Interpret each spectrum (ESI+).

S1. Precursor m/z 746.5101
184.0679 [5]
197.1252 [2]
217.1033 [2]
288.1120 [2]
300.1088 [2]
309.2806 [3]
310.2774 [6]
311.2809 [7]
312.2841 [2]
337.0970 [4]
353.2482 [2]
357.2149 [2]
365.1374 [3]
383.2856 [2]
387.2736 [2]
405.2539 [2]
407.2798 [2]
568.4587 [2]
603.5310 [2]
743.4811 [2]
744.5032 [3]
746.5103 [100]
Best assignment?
Best ion formula, uncertain: C43H73NO7P+. This scan alone may not settle the call. Retention time: 8.7 min.

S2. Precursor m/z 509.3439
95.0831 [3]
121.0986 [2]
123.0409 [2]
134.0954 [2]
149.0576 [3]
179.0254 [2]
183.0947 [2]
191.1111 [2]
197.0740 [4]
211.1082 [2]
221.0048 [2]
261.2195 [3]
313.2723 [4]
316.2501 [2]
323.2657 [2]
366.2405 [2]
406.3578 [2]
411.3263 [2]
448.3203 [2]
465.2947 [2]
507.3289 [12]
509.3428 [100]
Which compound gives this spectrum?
Best ion formula, uncertain: C27H50NaO7+. This ion alone may not settle the call. Retention time: 8.9 min.

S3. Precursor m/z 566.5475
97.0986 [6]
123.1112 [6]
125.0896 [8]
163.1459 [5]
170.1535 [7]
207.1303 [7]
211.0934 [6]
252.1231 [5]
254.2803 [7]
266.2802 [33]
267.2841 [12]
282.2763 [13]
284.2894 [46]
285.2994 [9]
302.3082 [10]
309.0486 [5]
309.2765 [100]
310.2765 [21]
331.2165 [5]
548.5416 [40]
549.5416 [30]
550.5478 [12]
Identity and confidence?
Ion formula C36H72NO3+; adduct and structure open. Retention time: 8.9 min.

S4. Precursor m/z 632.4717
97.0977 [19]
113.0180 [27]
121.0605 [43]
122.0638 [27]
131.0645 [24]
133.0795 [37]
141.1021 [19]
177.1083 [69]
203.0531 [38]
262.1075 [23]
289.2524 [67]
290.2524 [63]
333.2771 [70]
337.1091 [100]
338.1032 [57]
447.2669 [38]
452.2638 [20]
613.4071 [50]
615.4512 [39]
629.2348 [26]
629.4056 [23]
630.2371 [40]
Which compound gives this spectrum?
By mass alone: 141.1021 C7H13N2O+. Retention time: 8.2 min.

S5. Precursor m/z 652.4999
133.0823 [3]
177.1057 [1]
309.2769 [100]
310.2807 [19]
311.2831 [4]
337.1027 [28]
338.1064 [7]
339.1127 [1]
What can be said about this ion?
[M+NH4]+ of C34H66O10; a weak lead is CCCCCCCCC=CCCCCCCCC(=O)OCCOCCOCCOCCOCCOCCOCCOCCO or something close to it. Likely class: Fatty Acyls. Retention time: 8.8 min.
Assigned peaks: 309.2769: C20H37O2+
Structure candidates for C34H66O10 [M+NH4]+, most likely first: CCCCCCCCC=CCCCCCCCC(=O)OCCOCCOCCOCCOCCOCCOCCOCCO, p=0.59; not listed, p=0.41

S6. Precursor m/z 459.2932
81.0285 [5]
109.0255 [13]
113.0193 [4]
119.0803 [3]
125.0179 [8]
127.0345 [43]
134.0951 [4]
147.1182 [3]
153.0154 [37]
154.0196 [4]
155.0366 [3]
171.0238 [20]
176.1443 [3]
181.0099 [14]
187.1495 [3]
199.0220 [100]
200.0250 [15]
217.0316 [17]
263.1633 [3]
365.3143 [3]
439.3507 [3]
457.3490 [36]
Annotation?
Ion formula C24H43O8+; adduct and structure open. This scan alone may not settle the call. Much of the strong signal is not assigned to this ion. Retention time: 8.5 min.

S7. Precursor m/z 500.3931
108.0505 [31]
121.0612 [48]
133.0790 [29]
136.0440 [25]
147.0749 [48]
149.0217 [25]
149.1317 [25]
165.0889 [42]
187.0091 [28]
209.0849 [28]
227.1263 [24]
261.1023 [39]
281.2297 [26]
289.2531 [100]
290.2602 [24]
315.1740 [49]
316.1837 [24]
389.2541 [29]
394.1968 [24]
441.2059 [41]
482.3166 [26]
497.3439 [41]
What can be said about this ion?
Best ion formula, uncertain: C28H54NO6+. This scan alone may not settle the call. Much of the strong signal is not assigned to this ion. Retention time: 8.3 min.

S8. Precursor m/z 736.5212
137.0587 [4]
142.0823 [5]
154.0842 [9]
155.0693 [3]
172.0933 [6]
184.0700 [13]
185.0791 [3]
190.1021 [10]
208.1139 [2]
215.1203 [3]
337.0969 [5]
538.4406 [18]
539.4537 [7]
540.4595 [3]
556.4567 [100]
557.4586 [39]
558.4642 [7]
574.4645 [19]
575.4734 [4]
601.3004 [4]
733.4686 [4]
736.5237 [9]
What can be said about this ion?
Ion C38H74NO12+, likely [M+H]+ of C38H73NO12; structure open. Retention time: 8.6 min.
Assigned peaks: 556.4567: C32H62NO6+; 574.4645: C32H64NO7+; 736.5237: C38H74NO12+ (precursor)
Structure candidates for C38H73NO12 [M+H]+, most likely first: CCCCCCCCCCCCCCCCCCCCCCC(O)C(=O)NC(COC1OC(CO)C(O)C(O)C1O)C(O)C(O)CCCC(=O)O (in silico), p=0.13; not listed, p=0.87

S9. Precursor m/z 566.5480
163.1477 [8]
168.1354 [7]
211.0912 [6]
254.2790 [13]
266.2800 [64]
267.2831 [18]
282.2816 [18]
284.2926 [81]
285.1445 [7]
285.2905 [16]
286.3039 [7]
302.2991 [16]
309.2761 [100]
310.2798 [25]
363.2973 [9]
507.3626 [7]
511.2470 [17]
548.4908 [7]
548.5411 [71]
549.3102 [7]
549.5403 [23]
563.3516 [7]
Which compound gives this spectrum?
Ion formula C36H72NO3+; adduct and structure open. Retention time: 9.0 min.

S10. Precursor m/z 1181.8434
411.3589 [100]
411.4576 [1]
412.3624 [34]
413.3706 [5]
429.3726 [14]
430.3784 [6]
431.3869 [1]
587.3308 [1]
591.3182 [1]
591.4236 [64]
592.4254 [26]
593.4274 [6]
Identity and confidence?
Ion formula C70H117O14+; adduct and structure open. Much of the strong signal is not assigned to this ion. Retention time: 8.2 min.

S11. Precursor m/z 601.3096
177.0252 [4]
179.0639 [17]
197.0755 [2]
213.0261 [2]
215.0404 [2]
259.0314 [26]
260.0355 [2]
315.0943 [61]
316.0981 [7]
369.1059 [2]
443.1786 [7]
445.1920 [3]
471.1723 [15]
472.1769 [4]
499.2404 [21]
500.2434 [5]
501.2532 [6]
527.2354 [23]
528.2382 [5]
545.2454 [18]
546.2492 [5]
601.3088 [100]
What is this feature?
Ion C28H51NaO10P+, likely [M+Na]+ of C28H51O10P; structure open. Retention time: 8.5 min.
Assigned peaks: 315.0943: C12H21NaO6P+; 443.1786: C19H33NaO8P+; 471.1723: C20H33NaO9P+; 499.2404: C23H41NaO8P+; 527.2354: C24H41NaO9P+ (loss of C4H10O); 545.2454: C24H43NaO10P+ (loss of C4H8); 601.3088: C28H51NaO10P+ (precursor)

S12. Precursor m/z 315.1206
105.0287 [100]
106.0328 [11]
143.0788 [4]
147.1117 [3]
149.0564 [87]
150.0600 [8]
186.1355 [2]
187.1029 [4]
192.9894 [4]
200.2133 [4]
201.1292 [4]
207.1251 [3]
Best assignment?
Ion formula C18H19O5+; adduct and structure open. This scan alone may not settle the call. Much of the strong signal is not assigned to this ion. Retention time: 8.3 min.

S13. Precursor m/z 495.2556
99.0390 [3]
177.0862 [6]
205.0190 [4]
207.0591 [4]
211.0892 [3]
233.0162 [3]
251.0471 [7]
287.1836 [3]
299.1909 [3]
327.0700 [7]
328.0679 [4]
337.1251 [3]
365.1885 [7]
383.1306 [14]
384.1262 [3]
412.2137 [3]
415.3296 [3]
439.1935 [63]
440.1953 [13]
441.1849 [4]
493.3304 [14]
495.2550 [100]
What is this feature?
Best ion formula, uncertain: C24H40NaO9+. This ion alone may not settle the call. Retention time: 8.3 min.
Assigned peaks: 287.1836: C15H27O5+; 337.1251: C15H22NaO7+; 383.1306: C16H24NaO9+; 439.1935: C20H32NaO9+ (loss of C4H8); 495.2550: C24H40NaO9+ (precursor)

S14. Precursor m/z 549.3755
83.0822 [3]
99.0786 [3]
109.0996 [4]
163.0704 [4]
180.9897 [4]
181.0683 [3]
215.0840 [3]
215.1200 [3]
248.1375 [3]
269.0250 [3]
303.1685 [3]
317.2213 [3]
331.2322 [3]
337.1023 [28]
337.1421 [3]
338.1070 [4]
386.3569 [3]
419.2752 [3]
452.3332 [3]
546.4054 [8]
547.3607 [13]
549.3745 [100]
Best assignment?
Best ion formula, uncertain: C30H54NaO7+. This ion alone may not settle the call. Retention time: 8.2 min.

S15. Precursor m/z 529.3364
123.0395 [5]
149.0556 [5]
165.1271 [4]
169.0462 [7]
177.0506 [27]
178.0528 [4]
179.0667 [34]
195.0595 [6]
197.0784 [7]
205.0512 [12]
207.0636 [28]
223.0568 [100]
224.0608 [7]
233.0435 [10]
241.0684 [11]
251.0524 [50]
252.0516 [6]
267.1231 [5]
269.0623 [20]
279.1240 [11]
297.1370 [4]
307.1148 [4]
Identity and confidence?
Best ion formula, uncertain: C28H49O9+. This ion alone may not settle the call. Much of the strong signal is not assigned to this ion. Retention time: 8.7 min.

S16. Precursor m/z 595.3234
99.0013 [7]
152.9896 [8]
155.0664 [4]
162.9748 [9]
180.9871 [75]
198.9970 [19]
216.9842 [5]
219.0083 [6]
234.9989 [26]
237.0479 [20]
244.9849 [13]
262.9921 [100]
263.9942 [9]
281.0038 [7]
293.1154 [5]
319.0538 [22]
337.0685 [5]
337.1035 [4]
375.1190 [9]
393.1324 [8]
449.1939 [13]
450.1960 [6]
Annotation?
Tentative formulas, best first: C27H51N2O10S+ (97% of fragment height). Retention time: 8.6 min.

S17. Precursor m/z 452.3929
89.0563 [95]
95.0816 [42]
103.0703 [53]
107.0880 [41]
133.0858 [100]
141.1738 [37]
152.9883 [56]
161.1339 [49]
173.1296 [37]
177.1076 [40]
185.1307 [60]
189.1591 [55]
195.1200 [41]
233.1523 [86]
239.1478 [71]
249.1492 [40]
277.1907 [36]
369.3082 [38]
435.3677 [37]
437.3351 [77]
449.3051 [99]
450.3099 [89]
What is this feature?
Best ion formula, uncertain: C24H54NO6+. Much of the strong signal is not assigned to this ion. Retention time: 8.4 min.

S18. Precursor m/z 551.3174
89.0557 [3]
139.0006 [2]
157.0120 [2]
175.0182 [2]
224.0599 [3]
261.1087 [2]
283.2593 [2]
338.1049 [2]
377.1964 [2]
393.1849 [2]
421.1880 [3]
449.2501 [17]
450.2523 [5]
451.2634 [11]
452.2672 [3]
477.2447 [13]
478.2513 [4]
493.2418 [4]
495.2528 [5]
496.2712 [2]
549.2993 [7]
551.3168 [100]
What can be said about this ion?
Ion C28H48NaO9+, likely [M+Na]+ of C28H48O9; structure open. This ion alone may not settle the call. Retention time: 8.7 min.
Assigned peaks: 139.0006: C4H4NaO4+; 157.0120: C6H5O5+; 261.1087: C13H18NaO4+; 451.2634: C23H40NaO7+; 477.2447: C24H38NaO8+ (loss of C4H10O); 478.2513: C24H39NaO8+•; 493.2418: C24H38NaO9+ (loss of C4H10); 495.2528: C24H40NaO9+ (loss of C4H8); 551.3168: C28H48NaO9+ (precursor)

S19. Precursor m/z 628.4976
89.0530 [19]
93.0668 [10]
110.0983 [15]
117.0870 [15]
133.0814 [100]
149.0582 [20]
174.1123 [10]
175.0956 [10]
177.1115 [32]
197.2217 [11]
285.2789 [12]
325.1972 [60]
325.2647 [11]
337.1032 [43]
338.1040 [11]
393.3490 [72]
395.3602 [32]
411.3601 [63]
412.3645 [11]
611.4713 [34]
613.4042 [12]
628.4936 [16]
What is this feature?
Best ion formula, uncertain: C32H70NO10+. This scan alone may not settle the call. Retention time: 8.2 min.

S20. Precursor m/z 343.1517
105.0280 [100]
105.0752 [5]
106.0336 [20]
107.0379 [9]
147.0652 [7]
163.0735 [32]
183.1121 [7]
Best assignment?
Ion formula C20H23O5+; adduct and structure open. Much of the strong signal is not assigned to this ion. Retention time: 9.0 min.

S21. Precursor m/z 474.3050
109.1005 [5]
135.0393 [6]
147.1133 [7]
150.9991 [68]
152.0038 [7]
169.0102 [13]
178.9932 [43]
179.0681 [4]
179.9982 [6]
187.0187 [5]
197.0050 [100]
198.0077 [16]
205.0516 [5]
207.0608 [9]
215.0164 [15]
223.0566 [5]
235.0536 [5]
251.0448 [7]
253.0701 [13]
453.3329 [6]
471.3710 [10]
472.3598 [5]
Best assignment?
Best ion formula, uncertain: C24H44NO8+. This scan alone may not settle the call. Much of the strong signal is not assigned to this ion. Retention time: 8.3 min.

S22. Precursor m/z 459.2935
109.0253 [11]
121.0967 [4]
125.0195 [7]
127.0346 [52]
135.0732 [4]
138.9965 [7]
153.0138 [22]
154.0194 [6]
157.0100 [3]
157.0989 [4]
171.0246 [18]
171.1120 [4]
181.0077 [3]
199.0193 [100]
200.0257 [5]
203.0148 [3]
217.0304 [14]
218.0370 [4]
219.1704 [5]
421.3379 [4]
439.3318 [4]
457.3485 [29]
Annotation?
Ion formula C24H43O8+; adduct and structure open. This scan alone may not settle the call. Retention time: 8.5 min.

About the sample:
Sample origin: Homo sapiens
Mass spectrometer: maXis
Study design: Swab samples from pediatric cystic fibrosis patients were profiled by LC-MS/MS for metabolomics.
Method: maXis LC-MS/MS
Clinical group: pediatric cystic fibrosis
Data set: Pediatric CF samples
Tags: Cystic fibrosis, pediatric
